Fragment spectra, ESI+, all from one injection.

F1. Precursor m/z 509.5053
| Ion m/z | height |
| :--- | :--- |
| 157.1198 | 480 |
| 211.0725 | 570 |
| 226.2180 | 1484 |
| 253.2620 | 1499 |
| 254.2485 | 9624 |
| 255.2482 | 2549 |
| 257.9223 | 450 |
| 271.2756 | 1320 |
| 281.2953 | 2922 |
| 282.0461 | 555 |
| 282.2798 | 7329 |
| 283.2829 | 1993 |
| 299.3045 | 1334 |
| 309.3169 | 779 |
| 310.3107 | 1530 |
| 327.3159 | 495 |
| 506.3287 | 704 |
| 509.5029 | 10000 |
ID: Tentatively N-[2-(tetradecanoylamino)ethyl]hexadecanamide, CCCCCCCCCCCCCCCC(=O)NCCNC(=O)CCCCCCCCCCCCC or a related isomer (C32H64N2O2, [M+H]+). This scan alone may not settle the call. Eluted at 580 s.
Candidates for C32H64N2O2 [M+H]+, with the chance of each: N-[2-(tetradecanoylamino)ethyl]hexadecanamide, CCCCCCCCCCCCCCCC(=O)NCCNC(=O)CCCCCCCCCCCCC, p=57% | none of these, p=43%
Assigned peaks: m/z 509.5029 C32H65N2O2+ (precursor) | m/z 310.3107 C20H40NO+ (C12H25NO lost) | m/z 299.3045 C18H39N2O+ | m/z 282.2798 C18H36NO+ | m/z 281.2953 C18H37N2+ | m/z 254.2485 C16H32NO+ | m/z 253.2620 C16H33N2+

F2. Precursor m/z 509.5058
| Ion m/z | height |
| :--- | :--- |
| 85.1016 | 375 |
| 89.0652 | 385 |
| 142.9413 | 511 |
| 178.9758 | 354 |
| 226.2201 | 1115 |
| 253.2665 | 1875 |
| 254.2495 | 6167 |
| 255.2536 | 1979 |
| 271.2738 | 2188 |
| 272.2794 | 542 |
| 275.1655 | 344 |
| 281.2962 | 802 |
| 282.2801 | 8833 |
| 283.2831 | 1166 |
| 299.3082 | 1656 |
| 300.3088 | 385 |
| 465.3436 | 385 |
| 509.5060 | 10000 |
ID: Tentative composition C32H65N2O2+. This scan alone may not settle the call. Eluted at 580 s.

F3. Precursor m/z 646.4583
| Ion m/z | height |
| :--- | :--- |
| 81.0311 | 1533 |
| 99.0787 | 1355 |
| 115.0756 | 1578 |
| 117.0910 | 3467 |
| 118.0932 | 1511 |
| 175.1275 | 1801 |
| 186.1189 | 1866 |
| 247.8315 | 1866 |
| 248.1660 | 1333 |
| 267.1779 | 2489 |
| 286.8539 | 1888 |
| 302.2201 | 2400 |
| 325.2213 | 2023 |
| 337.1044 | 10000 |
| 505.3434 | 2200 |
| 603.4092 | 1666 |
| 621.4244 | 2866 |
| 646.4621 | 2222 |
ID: Low-mass fragments fit 117.0910 C6H13O2+, 115.0756 C6H11O2+. Eluted at 581 s.

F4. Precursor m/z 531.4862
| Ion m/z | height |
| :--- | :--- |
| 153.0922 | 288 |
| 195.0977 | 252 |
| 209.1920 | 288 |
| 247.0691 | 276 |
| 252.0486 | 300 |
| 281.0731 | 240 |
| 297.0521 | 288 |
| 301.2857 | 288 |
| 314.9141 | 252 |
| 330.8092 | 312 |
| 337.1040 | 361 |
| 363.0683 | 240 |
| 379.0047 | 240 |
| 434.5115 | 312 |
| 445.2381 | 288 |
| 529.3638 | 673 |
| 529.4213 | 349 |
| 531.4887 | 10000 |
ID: Tentative composition C32H64N2NaO2+. This ion alone may not settle the call. Eluted at 581 s.

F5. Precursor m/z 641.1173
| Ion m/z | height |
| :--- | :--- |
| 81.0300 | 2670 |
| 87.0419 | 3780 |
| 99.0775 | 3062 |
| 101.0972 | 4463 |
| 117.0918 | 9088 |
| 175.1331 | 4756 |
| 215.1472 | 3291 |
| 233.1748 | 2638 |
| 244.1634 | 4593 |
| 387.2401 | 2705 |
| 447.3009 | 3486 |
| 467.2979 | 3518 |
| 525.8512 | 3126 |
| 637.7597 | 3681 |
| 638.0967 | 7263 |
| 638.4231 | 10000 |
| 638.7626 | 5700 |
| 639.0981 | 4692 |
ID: Tentative composition C30H25O16+. This scan alone may not settle the call. Much of the strong signal is not assigned to this ion. Eluted at 582 s.

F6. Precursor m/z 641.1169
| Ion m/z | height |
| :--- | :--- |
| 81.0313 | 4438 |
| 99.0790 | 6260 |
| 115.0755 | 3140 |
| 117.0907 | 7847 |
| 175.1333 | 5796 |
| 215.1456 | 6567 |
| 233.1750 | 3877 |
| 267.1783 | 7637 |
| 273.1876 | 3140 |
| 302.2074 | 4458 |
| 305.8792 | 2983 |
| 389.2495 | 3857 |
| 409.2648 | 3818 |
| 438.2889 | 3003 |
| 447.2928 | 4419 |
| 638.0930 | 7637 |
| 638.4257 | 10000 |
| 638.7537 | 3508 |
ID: Tentative composition C30H25O16+. This scan alone may not settle the call. Much of the strong signal is not assigned to this ion. Eluted at 585 s.

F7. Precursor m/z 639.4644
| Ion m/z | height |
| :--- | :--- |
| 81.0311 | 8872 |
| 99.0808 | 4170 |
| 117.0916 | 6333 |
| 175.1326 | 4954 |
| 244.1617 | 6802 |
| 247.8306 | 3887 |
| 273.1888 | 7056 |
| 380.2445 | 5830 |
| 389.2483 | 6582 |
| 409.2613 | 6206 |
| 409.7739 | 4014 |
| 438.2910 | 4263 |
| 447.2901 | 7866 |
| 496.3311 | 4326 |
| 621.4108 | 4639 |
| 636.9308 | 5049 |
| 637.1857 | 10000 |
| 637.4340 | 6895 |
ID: Low-mass fragments fit 117.0916 C6H13O2+, 99.0808 C6H11O+. Eluted at 586 s.

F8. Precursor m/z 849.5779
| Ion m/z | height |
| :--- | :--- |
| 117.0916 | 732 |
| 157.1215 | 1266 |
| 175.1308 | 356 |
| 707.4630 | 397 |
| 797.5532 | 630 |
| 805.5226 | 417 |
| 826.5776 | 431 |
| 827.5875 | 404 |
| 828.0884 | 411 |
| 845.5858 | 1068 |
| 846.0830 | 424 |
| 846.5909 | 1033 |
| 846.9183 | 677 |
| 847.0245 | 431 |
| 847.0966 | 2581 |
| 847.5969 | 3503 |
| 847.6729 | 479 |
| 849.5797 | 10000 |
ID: Low-mass fragments fit 117.0916 C6H13O2+. Eluted at 587 s.

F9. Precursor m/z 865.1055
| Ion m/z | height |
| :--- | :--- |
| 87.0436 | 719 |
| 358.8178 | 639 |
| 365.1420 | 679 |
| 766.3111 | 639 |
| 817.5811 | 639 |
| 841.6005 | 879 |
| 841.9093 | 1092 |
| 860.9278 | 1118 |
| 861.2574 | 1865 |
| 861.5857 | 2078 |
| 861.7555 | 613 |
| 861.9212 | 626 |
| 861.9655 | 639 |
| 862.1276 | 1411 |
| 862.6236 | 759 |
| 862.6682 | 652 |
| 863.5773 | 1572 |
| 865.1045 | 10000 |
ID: Low-mass fragments fit 87.0436 C4H7O2+. Eluted at 588 s.

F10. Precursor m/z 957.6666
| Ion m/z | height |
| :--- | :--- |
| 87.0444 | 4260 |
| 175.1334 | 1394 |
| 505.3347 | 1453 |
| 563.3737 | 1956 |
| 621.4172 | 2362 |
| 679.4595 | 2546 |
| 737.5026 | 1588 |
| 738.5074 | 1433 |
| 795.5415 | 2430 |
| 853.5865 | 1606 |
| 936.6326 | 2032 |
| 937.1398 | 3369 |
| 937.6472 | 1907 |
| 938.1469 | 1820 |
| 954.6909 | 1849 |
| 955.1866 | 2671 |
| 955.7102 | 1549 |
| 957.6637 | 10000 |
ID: Low-mass fragments fit 87.0444 C4H7O2+. Eluted at 590 s.

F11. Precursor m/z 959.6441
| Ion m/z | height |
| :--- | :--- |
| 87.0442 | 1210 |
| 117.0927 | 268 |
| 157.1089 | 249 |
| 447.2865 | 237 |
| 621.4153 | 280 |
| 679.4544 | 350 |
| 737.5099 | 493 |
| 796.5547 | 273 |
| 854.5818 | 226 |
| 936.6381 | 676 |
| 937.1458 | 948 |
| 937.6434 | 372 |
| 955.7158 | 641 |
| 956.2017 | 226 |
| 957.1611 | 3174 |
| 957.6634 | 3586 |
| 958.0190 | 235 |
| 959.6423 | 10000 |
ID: Low-mass fragments fit 87.0442 C4H7O2+. Eluted at 591 s.

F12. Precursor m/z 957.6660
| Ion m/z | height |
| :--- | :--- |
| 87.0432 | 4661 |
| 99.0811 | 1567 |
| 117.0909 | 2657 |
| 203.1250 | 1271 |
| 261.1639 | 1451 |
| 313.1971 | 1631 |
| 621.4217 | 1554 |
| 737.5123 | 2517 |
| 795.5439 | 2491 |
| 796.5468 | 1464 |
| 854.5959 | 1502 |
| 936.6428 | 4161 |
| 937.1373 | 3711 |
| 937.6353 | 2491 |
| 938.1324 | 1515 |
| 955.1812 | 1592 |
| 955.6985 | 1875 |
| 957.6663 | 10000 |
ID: Low-mass fragments fit 99.0811 C6H11O+, 87.0432 C4H7O2+. Eluted at 591 s.

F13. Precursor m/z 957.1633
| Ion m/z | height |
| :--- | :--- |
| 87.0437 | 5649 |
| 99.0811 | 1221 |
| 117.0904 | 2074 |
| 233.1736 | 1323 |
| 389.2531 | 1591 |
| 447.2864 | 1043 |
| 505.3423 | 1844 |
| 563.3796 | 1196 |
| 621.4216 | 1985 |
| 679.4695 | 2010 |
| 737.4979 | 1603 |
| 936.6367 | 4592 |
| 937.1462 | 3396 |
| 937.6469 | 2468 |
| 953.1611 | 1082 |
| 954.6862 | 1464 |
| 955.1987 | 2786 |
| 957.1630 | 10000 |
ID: Low-mass fragments fit 99.0811 C6H11O+, 87.0437 C4H7O2+. Eluted at 592 s.

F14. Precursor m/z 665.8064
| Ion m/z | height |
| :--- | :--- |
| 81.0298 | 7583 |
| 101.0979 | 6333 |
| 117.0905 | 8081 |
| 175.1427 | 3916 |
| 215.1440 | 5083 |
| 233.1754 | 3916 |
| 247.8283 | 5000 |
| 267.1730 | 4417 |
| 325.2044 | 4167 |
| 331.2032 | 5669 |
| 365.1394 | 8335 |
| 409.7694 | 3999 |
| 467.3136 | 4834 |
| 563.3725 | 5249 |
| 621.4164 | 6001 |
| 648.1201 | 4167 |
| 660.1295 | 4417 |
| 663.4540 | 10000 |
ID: Reads as inorganic or metal-containing ion. This scan alone may not settle the call. Eluted at 592 s.

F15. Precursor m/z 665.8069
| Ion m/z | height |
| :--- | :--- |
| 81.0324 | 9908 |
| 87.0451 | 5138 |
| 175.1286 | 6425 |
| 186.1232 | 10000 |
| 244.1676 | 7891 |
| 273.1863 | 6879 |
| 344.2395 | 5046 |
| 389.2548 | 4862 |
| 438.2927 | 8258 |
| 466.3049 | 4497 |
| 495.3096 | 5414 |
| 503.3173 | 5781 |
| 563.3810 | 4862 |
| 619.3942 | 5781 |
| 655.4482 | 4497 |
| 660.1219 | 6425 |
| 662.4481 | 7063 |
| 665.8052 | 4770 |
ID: Reads as inorganic or metal-containing ion. This scan alone may not settle the call. Eluted at 593 s.

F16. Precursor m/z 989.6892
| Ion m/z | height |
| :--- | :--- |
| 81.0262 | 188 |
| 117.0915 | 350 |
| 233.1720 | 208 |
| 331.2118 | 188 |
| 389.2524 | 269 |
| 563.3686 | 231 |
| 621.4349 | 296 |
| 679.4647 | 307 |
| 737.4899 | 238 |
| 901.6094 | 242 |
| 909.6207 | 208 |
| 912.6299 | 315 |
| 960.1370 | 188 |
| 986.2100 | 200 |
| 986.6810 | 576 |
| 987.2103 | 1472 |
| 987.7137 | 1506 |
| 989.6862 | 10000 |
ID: Low-mass fragments fit 117.0915 C6H13O2+. Eluted at 595 s.

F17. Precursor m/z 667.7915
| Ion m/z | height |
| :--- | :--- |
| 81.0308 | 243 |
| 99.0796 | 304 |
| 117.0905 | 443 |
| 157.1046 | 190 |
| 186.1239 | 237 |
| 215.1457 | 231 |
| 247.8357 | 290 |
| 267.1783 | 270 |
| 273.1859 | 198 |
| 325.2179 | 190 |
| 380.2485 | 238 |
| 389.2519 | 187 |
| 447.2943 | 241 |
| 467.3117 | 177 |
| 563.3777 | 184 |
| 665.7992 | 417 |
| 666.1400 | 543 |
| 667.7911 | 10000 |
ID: Reads as inorganic or metal-containing ion. This scan alone may not settle the call. Eluted at 597 s.

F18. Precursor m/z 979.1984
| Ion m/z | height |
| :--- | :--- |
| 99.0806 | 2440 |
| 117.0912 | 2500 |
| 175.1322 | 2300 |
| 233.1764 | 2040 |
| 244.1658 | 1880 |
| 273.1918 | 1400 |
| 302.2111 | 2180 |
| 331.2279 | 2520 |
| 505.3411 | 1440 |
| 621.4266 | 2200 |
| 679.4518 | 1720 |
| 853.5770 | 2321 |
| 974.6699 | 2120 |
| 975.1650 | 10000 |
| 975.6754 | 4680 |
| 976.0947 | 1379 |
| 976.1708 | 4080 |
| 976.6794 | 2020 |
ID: Low-mass fragments fit 117.0912 C6H13O2+, 99.0806 C6H11O+. Eluted at 598 s.

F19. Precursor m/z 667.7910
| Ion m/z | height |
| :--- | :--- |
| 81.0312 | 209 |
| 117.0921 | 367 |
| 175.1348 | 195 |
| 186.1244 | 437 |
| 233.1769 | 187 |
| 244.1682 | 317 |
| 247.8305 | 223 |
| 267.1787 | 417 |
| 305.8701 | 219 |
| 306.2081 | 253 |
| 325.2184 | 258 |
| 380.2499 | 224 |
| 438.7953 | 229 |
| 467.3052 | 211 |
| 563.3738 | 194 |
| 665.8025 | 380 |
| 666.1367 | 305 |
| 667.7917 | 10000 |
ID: Reads as inorganic or metal-containing ion. This scan alone may not settle the call. Eluted at 598 s.

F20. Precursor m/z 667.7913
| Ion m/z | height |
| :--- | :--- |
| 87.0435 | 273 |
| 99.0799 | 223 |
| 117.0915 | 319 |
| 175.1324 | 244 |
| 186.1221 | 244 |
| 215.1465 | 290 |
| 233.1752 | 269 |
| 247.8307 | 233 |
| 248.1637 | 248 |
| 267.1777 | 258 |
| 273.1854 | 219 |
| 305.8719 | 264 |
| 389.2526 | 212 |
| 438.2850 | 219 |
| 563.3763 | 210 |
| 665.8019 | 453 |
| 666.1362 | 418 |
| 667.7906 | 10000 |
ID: Reads as inorganic or metal-containing ion. This scan alone may not settle the call. Eluted at 599 s.

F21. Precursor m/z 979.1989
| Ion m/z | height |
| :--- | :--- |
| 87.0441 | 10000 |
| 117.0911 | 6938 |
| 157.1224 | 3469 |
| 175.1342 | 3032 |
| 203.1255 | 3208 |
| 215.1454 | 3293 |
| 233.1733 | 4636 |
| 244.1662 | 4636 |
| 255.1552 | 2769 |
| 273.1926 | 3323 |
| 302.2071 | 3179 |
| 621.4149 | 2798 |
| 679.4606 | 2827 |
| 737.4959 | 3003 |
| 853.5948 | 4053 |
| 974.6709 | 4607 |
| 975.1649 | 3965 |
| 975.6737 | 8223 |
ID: Low-mass fragments fit 157.1224 C9H17O2+, 117.0911 C6H13O2+, 87.0441 C4H7O2+. Eluted at 600 s.

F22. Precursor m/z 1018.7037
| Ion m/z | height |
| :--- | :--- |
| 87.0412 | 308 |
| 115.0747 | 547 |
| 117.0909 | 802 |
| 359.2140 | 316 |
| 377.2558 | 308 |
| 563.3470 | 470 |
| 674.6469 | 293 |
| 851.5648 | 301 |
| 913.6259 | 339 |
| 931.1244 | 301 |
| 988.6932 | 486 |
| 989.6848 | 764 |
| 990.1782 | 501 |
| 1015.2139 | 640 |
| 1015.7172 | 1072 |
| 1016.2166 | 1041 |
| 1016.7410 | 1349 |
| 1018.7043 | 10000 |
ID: Neutral losses: CH2O to 988.6932. Low-mass fragments fit 117.0909 C6H13O2+. Eluted at 608 s.

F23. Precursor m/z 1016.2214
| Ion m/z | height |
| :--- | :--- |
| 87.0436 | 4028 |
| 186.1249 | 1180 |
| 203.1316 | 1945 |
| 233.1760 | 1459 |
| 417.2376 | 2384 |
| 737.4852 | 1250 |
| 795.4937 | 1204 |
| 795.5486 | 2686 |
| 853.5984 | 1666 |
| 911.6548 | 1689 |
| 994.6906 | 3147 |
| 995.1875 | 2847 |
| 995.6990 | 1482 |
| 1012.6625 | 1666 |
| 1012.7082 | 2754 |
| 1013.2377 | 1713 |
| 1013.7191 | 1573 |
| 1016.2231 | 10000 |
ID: Low-mass fragments fit 87.0436 C4H7O2+. Eluted at 612 s.

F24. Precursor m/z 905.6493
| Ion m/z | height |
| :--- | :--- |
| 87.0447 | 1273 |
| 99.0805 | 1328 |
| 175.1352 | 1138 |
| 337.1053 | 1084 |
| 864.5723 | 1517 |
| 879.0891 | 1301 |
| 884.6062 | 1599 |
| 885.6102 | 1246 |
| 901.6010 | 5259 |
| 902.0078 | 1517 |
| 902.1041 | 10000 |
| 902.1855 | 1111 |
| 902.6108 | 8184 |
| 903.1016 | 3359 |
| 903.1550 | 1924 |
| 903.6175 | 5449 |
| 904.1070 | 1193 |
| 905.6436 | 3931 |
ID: Low-mass fragments fit 99.0805 C6H11O+, 87.0447 C4H7O2+. Eluted at 612 s.

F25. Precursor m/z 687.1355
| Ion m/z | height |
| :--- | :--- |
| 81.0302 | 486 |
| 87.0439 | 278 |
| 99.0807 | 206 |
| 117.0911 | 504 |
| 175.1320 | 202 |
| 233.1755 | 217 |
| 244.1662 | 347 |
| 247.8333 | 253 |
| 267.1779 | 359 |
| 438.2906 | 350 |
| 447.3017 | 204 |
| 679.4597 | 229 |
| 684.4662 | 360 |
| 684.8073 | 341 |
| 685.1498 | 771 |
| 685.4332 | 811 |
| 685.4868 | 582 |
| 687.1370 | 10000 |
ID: Low-mass fragments fit 117.0911 C6H13O2+, 99.0807 C6H11O+, 87.0439 C4H7O2+. Eluted at 612 s.

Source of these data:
Source: Homo sapiens
Instrument: maXis
Material: feces
Dataset: Danone fermentation study
